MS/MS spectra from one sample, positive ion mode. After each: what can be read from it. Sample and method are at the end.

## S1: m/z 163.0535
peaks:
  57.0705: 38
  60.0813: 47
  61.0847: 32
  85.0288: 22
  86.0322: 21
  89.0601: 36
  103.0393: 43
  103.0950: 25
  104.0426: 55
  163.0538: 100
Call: Fragments with one fitting formula: 89.0601 C4H9O2+, 85.0288 C4H5O2+, 60.0813 C3H10N+, 57.0705 C4H9+. Often a marker: 89.0601 (polyethylene glycol unit), 85.0288 (the acylcarnitine marker); isomers are possible. The spectrum may be mixed. Observed at 2.5 min. Collision energy 57.

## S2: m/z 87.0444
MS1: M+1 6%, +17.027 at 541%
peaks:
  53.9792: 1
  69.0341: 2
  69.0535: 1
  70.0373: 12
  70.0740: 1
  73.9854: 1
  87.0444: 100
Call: Mass differences fit H2O to 69.0341. Fragments with one fitting formula: 69.0341 C4H5O+. Observed at 2.5 min. Collision energy 57.

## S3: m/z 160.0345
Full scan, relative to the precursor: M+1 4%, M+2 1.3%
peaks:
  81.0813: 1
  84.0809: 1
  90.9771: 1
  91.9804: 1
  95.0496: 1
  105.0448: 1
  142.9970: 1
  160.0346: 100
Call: Reads as inorganic or metal-containing ion. Estimated probability 0.80. Observed at 2.5 min. Collision energy 57.

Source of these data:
Acquired on: Thermo Q Exactive HF hybrid Orbitrap
Sample metadata: dose: 20 µM; material: bacterial growth medium; medium: Brain Heart Infusion; run type: medium control; treatment: Warfarinsodium
Project: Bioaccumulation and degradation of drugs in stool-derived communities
